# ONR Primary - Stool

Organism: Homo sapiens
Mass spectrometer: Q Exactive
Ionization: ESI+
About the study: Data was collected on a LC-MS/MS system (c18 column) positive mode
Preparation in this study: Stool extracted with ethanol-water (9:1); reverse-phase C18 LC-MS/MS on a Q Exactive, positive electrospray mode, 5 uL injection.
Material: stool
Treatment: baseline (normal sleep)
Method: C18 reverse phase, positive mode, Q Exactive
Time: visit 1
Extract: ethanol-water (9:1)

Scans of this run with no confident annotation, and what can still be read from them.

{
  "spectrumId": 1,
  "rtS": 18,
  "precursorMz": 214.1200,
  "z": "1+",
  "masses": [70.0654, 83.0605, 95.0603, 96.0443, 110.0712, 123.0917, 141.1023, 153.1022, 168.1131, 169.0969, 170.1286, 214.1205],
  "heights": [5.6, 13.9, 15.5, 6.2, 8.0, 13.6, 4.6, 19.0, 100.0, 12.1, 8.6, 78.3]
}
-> Small ions: 170.1286 C8H16N3O+, 169.0969 C8H13N2O2+, 168.1131 C8H14N3O+, 153.1022 C8H13N2O+, 123.0917 C7H11N2+, 110.0712 C5H8N3+, 96.0443 C5H6NO+, 95.0603 C5H7N2+, 83.0605 C4H7N2+, 70.0654 C4H8N+. Formula: undetermined. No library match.

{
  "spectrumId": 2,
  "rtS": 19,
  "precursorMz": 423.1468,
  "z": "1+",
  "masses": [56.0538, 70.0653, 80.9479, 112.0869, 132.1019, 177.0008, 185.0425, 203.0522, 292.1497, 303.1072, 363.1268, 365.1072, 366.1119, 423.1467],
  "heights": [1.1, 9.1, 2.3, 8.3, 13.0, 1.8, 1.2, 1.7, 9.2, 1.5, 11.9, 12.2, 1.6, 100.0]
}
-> Precursor loses C2H4O2 to 363.1268. Small ions: 132.1019 C6H14NO2+, 112.0869 C5H10N3+, 70.0653 C4H8N+. Formula: undetermined. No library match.

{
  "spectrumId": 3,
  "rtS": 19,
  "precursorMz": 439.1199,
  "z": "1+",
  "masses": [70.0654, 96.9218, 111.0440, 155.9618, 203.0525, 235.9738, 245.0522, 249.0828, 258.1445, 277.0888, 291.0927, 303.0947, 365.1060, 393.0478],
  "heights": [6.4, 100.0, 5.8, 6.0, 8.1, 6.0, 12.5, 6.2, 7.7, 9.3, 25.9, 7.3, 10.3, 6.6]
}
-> Small ions: 111.0440 C6H7O2+, 70.0654 C4H8N+. Formula: undetermined. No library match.

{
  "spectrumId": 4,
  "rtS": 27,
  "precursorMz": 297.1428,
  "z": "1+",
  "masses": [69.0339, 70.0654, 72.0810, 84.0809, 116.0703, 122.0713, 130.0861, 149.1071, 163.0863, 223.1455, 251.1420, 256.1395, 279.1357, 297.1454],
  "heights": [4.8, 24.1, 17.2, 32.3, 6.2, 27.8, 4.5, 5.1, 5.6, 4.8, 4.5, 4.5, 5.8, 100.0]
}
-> Small ions: 149.1071 C9H13N2+, 130.0861 C6H12NO2+, 122.0713 C6H8N3+, 116.0703 C5H10NO2+, 84.0809 C5H10N+, 72.0810 C4H10N+, 70.0654 C4H8N+, 69.0339 C4H5O+. Formula: undetermined. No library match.

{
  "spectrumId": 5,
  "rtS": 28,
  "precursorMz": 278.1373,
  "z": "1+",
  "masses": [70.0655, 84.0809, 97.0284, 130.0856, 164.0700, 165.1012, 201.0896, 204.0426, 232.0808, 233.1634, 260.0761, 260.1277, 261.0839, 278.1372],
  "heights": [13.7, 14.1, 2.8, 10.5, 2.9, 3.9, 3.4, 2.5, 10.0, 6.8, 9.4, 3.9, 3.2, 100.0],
  "ion": ["C4H8N+", "C5H10N+", "C5H5O2+", "C6H12NO2+", "C9H10NO2+", "", "", "C11H8O4+•", "", "", "", "C15H18NO3+ (loss of H2O)", "", "C15H20NO4+ (precursor)"]
}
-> Best ion formula, uncertain: C15H20NO4+.

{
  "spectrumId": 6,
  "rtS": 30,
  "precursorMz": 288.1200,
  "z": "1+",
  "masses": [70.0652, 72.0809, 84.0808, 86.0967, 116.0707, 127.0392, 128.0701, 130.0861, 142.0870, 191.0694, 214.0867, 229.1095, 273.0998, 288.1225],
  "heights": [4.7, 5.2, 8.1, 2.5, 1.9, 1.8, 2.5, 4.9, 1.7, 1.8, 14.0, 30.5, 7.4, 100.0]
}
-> Small ions: 130.0861 C6H12NO2+, 127.0392 C6H7O3+, 116.0707 C5H10NO2+, 86.0967 C5H12N+, 84.0808 C5H10N+, 72.0809 C4H10N+, 70.0652 C4H8N+. Formula: undetermined. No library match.

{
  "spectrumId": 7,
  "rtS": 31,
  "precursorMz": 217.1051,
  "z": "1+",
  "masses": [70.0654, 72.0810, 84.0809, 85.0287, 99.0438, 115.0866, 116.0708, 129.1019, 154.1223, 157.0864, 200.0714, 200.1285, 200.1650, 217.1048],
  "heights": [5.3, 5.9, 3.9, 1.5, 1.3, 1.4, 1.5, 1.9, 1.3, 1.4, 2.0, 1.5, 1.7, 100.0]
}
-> Small ions: 154.1223 C9H16NO+, 115.0866 C5H11N2O+, 99.0438 C5H7O2+, 84.0809 C5H10N+, 72.0810 C4H10N+, 70.0654 C4H8N+. Formula: undetermined. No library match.

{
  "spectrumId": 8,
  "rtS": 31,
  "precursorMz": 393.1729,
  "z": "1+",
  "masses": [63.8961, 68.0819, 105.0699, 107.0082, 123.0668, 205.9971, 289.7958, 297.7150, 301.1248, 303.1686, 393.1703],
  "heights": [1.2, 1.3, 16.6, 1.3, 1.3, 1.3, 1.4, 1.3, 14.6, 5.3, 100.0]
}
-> Small ions: 123.0668 C5H7N4+, 105.0699 C8H9+. Formula: undetermined. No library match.

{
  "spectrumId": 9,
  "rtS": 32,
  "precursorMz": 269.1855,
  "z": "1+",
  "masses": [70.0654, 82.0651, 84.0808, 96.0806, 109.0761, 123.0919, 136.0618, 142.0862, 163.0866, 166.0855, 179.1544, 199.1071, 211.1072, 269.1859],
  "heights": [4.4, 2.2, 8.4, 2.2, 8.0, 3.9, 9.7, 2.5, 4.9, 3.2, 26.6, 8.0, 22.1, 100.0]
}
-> Small ions: 142.0862 C7H12NO2+, 123.0919 C7H11N2+, 109.0761 C6H9N2+, 96.0806 C6H10N+, 84.0808 C5H10N+, 82.0651 C5H8N+, 70.0654 C4H8N+. Formula: undetermined. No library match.

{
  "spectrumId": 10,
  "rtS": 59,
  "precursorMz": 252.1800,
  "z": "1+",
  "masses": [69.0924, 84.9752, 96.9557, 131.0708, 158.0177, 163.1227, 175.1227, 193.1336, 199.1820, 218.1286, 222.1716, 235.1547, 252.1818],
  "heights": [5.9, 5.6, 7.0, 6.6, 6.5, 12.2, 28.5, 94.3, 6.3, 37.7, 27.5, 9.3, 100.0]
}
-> Small ions: 163.1227 C10H15N2+. Formula: undetermined. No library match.

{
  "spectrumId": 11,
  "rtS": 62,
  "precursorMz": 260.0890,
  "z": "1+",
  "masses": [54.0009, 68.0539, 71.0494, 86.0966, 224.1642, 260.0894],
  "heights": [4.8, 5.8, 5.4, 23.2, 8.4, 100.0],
  "ion": ["", "", "C4H7O+", "C5H12N+", "", "C12H15NNaO4+ (precursor)"]
}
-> Best ion formula, uncertain: C12H15NNaO4+.

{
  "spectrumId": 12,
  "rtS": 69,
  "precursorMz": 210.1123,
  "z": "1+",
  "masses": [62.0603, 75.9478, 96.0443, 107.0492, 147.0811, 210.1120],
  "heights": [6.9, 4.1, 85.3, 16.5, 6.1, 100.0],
  "ion": ["C2H8NO+", "", "C5H6NO+", "C7H7O+", "C10H11O+ (loss of CH5NO2)", "C11H16NO3+ (precursor)"]
}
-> C11H16NO3+; most likely C11H15NO3 as [M+H]+. No structure assigned.

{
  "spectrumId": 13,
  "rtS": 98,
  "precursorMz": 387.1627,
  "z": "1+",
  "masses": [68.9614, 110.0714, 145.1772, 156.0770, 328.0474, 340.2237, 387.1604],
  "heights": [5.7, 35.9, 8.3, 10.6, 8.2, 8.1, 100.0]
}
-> Small ions: 156.0770 C6H10N3O2+, 110.0714 C5H8N3+. Formula: undetermined. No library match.

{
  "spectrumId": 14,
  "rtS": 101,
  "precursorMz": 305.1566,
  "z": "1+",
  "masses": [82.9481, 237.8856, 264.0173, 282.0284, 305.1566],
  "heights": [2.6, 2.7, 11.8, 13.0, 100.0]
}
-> The ion is C12H26NaO7+. This ion alone may not settle the call.

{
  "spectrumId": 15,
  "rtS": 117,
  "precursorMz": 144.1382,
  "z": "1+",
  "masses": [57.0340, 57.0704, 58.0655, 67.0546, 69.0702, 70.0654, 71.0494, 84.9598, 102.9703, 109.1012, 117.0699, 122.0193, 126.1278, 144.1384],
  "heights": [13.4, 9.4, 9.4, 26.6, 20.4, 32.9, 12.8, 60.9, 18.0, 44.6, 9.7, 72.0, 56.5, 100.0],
  "ion": ["C3H5O+ (loss of C5H13N)", "C4H9+ (loss of C4H9NO)", "C3H8N+ (loss of C5H10O)", "C5H7+ (loss of C3H11NO)", "C5H9+ (loss of C3H9NO)", "C4H8N+ (loss of C4H10O)", "C4H7O+ (loss of C4H11N)", "", "", "C8H13+ (loss of H2O + NH3)", "", "", "C8H16N+ (loss of H2O)", "C8H18NO+ (precursor)"]
}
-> C8H18NO+; most likely C8H17NO as [M+H]+. No structure assigned.

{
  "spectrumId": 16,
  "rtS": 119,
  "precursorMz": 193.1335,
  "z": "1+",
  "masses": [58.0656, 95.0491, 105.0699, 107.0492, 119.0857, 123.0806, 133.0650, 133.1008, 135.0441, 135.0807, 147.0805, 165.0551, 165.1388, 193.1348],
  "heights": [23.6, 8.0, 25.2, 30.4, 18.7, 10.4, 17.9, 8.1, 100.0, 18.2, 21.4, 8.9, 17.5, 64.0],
  "ion": ["C3H8N+", "C6H7O+ (loss of C5H10N2)", "C8H9+ (loss of C3H8N2O)", "C7H7O+ (loss of C4H10N2)", "C9H11+ (loss of C2H6N2O)", "C8H11O+ (loss of C3H6N2)", "C9H9O+ (loss of C2H8N2)", "C10H13+ (loss of CH4N2O)", "", "C9H11O+ (loss of C2H6N2)", "C10H11O+ (loss of CH6N2)", "", "C10H17N2+ (loss of CO)", "C11H17N2O+ (precursor)"]
}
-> Best ion formula, uncertain: C11H17N2O+.

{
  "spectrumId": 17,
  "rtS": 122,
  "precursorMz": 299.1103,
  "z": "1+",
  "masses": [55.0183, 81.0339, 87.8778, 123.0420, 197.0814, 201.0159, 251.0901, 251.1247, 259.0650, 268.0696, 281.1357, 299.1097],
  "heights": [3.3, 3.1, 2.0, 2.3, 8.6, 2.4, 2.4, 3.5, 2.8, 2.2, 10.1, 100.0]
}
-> Precursor loses CH5N to 268.0696. Small ions: 81.0339 C5H5O+, 55.0183 C3H3O+. Formula: undetermined. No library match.

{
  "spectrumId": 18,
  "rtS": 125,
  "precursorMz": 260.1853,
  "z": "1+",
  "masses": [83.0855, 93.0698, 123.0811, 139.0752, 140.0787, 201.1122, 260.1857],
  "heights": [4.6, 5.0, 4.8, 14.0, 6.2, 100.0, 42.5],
  "ion": ["C6H11+", "C7H9+", "C8H11O+", "C8H11O2+", "", "C10H17O4+ (loss of C3H9N)", "C13H26NO4+ (precursor)"]
}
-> C13H26NO4+; most likely C13H26NO4 as [M]+. No structure assigned.
Structure candidates for C13H26NO4 [M]+, most likely first: 2-(7-carboxyheptanoyloxy)ethyl-trimethylazanium, C[N+](C)(C)CCOC(=O)CCCCCCC(=O)O (in silico): 0.17; not listed: 0.83

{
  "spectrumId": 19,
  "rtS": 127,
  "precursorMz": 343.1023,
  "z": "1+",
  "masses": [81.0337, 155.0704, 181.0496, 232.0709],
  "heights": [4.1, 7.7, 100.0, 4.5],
  "ion": ["C5H5O+", "C8H11O3+", "C9H9O4+", ""]
}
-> Tentatively COc1cc(C(=O)OCC2OC(O)C(O)C(O)C2O)cc(OC)c1O or a related isomer (C15H20O10, [M+H-H2O]+). Class: Tannins.
Structure candidates for C15H20O10 [M+H-H2O]+, most likely first: COc1cc(C(=O)OCC2OC(O)C(O)C(O)C2O)cc(OC)c1O: 0.57; Benzoic acid + 1O, 2MeO, O-Hex, COc1cc(C(=O)OC2OC(CO)C(O)C(O)C2O)cc(OC)c1O: 0.05; not listed: 0.38

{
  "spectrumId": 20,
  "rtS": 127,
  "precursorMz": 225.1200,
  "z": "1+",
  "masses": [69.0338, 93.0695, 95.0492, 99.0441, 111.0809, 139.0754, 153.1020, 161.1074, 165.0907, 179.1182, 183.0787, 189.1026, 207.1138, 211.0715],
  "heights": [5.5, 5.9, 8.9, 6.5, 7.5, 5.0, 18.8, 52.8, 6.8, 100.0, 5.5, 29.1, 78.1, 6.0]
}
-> Small ions: 153.1020 C8H13N2O+, 111.0809 C7H11O+, 99.0441 C5H7O2+, 69.0338 C4H5O+. Formula: undetermined. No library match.

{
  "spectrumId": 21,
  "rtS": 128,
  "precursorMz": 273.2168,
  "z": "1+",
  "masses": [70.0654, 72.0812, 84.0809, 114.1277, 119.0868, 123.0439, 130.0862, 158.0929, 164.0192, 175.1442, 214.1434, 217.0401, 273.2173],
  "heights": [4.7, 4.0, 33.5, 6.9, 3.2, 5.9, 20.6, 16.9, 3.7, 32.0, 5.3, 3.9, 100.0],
  "ion": ["C4H8N+", "C4H10N+", "C5H10N+", "C7H16N+", "", "C7H7O2+", "C6H12NO2+", "", "", "C8H19N2O2+ (loss of C6H10O)", "C11H20NO3+ (loss of C3H9N)", "", "C14H29N2O3+ (precursor)"]
}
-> C14H29N2O3+; most likely C14H28N2O3 as [M+H]+. No structure assigned. Class: Carboxylic acids and derivatives.
Structure candidates for C14H28N2O3 [M+H]+, most likely first: CCCCCC(=O)NC(CCCCN(C)C)C(=O)O (in silico): 0.16; Lys-C8:0, CCCCCCCC(=O)NC(CCCCN)C(=O)O: 0.05; not listed: 0.79

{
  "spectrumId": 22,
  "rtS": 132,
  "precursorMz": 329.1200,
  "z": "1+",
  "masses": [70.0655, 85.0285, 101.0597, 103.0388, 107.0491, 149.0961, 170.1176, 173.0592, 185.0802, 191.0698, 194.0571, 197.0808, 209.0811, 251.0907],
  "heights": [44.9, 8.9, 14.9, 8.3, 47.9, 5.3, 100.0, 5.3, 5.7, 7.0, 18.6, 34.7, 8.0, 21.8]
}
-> Small ions: 149.0961 C10H13O+, 107.0491 C7H7O+, 103.0388 C4H7O3+, 101.0597 C5H9O2+, 85.0285 C4H5O2+, 70.0655 C4H8N+. Formula: undetermined. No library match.

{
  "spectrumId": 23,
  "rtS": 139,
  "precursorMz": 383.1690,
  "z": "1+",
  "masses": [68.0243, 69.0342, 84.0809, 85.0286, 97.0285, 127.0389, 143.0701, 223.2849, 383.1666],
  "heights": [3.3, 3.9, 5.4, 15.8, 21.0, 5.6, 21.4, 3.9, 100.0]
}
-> Small ions: 143.0701 C7H11O3+, 127.0389 C6H7O3+, 97.0285 C5H5O2+, 85.0286 C4H5O2+, 84.0809 C5H10N+, 68.0243 C2H2N3+. Formula: undetermined. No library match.

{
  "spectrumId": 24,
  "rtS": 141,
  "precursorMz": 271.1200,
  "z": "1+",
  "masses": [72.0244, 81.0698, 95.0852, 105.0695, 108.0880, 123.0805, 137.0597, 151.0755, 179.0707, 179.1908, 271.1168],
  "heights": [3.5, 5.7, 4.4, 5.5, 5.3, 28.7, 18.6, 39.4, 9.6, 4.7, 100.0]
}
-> Small ions: 151.0755 C9H11O2+, 123.0805 C8H11O+, 105.0695 C8H9+, 95.0852 C7H11+, 81.0698 C6H9+. Candidate ion formulas, none certain: C13H20ClN2O2+ 0.40; C12H20N2O3P+ 0.11. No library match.

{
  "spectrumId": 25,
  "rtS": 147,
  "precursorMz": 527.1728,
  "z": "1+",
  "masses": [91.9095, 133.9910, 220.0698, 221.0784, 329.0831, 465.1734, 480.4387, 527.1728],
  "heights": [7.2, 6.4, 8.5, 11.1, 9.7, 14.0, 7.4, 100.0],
  "ion": ["", "", "C10H13NaO4+•", "C10H14NaO4+", "C12H18NaO9+", "C21H30NaO10+ (loss of CH2O3)", "", "C22H32NaO13+ (precursor)"]
}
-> Best ion formula, uncertain: C22H32NaO13+.

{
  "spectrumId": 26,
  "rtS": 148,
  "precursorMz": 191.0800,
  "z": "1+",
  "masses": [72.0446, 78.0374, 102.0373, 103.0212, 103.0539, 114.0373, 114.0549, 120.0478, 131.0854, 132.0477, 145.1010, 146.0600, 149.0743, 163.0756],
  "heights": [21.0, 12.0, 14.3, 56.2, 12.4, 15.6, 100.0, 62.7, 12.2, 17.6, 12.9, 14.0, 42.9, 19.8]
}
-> Precursor loses CH3NO to 146.0600. Small ions: 114.0549 C5H8NO2+, 103.0539 C8H7+, 72.0446 C3H6NO+. Formula: undetermined. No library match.

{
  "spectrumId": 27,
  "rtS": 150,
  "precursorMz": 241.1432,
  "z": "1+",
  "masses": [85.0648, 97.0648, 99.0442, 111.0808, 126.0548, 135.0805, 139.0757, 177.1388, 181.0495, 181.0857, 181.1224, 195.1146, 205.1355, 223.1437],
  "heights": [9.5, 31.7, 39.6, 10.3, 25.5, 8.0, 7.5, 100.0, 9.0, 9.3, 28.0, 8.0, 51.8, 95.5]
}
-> The ion is C13H21O4+. A better scan would help confirm this.

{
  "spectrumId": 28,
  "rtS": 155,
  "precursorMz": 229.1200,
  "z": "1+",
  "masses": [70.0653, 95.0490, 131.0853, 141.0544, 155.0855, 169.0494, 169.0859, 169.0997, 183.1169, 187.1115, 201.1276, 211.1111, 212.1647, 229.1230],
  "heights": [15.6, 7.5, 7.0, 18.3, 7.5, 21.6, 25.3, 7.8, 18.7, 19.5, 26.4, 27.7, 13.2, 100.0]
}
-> Precursor loses C2H4O2 to 169.0997. Small ions: 155.0855 C12H11+, 141.0544 C7H9O3+, 131.0853 C10H11+, 95.0490 C6H7O+, 70.0653 C4H8N+. Formula: undetermined. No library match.

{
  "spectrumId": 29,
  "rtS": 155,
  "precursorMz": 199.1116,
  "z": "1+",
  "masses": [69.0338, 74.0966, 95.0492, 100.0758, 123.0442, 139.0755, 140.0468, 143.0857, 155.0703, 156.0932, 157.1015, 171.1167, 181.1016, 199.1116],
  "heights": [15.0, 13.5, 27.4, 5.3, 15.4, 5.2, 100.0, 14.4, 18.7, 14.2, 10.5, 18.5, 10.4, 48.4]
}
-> Best ion formula, uncertain: C14H15O+.
